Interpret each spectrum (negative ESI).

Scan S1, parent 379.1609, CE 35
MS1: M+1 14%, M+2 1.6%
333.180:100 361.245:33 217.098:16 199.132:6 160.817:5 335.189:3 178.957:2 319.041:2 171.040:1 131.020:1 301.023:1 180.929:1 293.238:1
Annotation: Ion formula C16H27O10-; adduct and structure open. A better scan would help confirm this. Much of the strong signal is not assigned to this ion. tR 30.4 min.

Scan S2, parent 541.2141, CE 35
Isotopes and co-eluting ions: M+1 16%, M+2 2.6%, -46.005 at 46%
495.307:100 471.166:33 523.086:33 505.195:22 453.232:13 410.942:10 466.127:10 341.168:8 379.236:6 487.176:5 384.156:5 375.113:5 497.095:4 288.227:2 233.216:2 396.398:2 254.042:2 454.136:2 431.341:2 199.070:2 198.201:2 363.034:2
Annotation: Ion formula probably C22H37O15-. A better scan would help confirm this. Much of the strong signal is not assigned to this ion. tR 30.9 min.

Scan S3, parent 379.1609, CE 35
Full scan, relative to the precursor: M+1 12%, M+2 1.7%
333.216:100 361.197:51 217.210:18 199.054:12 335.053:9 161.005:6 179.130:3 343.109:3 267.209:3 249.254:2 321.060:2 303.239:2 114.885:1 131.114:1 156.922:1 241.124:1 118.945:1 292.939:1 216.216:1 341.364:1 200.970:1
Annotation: Ion formula C16H27O10-; adduct and structure open. A better scan would help confirm this. Much of the strong signal is not assigned to this ion. tR 30.4 min.

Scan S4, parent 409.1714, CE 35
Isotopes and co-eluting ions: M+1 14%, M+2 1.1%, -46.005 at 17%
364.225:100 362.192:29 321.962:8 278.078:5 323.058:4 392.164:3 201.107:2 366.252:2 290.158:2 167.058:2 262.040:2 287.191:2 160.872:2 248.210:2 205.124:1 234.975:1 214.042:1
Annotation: Ion formula probably C17H29O11-. A better scan would help confirm this. Much of the strong signal is not assigned to this ion. tR 30.5 min.

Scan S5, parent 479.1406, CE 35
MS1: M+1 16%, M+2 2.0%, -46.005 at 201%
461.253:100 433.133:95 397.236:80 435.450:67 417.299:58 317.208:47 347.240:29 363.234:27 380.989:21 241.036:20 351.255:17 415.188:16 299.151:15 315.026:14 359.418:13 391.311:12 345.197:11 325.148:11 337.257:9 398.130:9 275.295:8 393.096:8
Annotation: Ion formula probably C19H27O14-. Much of the strong signal is not assigned to this ion. tR 30.1 min.

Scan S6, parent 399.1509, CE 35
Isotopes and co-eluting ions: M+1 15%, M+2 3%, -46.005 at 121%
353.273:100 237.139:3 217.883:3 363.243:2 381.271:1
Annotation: Ion formula C15H27O12-; adduct and structure open. A better scan would help confirm this. Much of the strong signal is not assigned to this ion. tR 30.2 min.

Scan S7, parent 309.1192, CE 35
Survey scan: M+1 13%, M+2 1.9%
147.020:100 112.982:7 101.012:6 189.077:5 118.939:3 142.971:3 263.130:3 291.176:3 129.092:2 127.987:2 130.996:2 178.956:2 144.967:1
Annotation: Candidate ion formulas, none certain: C13H17N4O5- (56% of fragment height). tR 30.2 min.

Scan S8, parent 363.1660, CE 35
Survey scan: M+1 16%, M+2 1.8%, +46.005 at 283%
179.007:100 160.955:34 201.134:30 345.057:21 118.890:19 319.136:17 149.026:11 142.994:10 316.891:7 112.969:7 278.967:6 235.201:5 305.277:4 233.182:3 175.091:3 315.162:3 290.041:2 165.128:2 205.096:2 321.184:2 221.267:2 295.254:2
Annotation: Ion formula probably C16H27O9-. Another ion of the same compound would help confirm this. Much of the strong signal is not assigned to this ion. tR 30.3 min.

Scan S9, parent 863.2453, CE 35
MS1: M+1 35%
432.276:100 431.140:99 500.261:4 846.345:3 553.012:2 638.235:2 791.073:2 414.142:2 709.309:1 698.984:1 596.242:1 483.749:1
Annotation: Ion formula probably C36H47O24-. A better scan would help confirm this. tR 30.9 min.

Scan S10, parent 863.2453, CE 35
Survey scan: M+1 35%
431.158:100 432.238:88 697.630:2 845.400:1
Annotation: Ion formula probably C36H47O24-. A better scan would help confirm this. tR 30.8 min.

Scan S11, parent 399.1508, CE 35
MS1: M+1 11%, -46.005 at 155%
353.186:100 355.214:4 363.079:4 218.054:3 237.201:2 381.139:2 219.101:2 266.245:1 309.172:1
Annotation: Ion formula C15H27O12-; adduct and structure open. A better scan would help confirm this. Much of the strong signal is not assigned to this ion. tR 30.2 min.

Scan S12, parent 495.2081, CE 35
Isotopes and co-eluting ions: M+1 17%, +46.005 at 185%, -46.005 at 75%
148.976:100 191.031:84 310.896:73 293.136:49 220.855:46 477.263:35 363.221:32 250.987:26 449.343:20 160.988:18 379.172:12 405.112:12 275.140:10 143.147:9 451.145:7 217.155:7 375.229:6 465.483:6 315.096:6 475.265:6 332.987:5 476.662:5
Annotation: Ion formula probably C21H35O13-. Another ion of the same compound would help confirm this. Much of the strong signal is not assigned to this ion. tR 30.2 min.

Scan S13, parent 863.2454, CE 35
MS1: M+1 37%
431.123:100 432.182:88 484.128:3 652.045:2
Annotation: Ion formula probably C36H47O24-. A better scan would help confirm this. tR 30.8 min.

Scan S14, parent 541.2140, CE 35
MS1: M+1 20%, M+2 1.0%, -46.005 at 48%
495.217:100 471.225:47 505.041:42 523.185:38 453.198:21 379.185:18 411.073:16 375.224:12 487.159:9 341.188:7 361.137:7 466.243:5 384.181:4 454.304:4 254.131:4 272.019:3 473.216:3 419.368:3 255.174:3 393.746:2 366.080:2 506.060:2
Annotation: Ion formula probably C22H37O15-. A better scan would help confirm this. Much of the strong signal is not assigned to this ion. tR 30.8 min.

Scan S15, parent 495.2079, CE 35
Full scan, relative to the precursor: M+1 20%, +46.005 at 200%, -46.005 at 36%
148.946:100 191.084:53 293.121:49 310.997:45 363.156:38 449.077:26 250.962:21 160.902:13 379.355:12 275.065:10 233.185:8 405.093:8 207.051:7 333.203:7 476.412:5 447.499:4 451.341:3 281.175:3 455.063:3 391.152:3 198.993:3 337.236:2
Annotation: Ion formula probably C21H35O13-. Another ion of the same compound would help confirm this. Much of the strong signal is not assigned to this ion. tR 30.3 min.

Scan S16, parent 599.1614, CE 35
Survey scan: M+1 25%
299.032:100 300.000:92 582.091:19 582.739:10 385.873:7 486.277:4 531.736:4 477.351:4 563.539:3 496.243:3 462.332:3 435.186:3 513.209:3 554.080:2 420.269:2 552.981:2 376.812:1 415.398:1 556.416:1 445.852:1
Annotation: Ion formula C26H31O16-; adduct and structure open. A better scan would help confirm this. tR 30.1 min.

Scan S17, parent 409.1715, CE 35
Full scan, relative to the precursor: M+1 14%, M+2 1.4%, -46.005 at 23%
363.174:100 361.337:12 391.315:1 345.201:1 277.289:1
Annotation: Ion formula probably C17H29O11-. A better scan would help confirm this. Much of the strong signal is not assigned to this ion. tR 30.4 min.

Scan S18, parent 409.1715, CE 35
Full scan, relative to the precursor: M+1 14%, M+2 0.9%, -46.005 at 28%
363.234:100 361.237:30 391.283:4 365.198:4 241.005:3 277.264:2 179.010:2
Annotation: Ion formula probably C17H29O11-. A better scan would help confirm this. Much of the strong signal is not assigned to this ion. tR 30.4 min.

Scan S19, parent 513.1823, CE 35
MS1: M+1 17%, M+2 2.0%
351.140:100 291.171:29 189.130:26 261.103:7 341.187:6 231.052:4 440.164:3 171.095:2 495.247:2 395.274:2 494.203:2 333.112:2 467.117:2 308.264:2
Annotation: Candidate ion formulas, none certain: C28H28F3N2O2S- (86% of fragment height). The first would be C28H29F3N2O2S as [M-H]-. If C28H28F3N2O2S-: fragments: 261.103 C17H13N2O-, 189.130 C10H18FO2-. tR 30.3 min.

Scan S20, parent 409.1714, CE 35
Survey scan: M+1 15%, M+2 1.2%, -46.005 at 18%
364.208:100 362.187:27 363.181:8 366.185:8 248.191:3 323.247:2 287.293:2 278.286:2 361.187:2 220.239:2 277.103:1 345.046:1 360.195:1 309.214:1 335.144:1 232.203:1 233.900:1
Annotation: Ion formula probably C17H29O11-. A better scan would help confirm this. Much of the strong signal is not assigned to this ion. tR 30.5 min.

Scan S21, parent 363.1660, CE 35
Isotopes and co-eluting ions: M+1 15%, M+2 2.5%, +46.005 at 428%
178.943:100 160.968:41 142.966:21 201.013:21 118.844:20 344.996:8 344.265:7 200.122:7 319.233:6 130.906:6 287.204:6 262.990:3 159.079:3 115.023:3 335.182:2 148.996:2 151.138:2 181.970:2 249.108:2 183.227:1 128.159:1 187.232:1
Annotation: Ion formula probably C16H27O9-. Another ion of the same compound would help confirm this. Much of the strong signal is not assigned to this ion. tR 30.4 min.

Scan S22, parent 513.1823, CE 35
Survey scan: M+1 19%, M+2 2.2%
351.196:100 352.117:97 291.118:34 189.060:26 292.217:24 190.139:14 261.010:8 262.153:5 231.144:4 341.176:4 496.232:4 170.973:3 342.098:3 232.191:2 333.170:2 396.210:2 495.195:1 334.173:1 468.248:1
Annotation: Candidate ion formulas, none certain: C28H28F3N2O2S- (89% of fragment height). The first would be C28H29F3N2O2S as [M-H]-. tR 30.4 min.

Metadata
Listed for the study as a whole: Petroselinum crispum, blank sample
MS platform: LTQ-FT (Thermo Fisher Scientific)
Sample metadata: treatment: greenhouse grown, 34S labeled; organism: Petroselinum crispum; cultivar: Paramount; tissue: shoot
Study: LC-MS analysis of parsley
Repository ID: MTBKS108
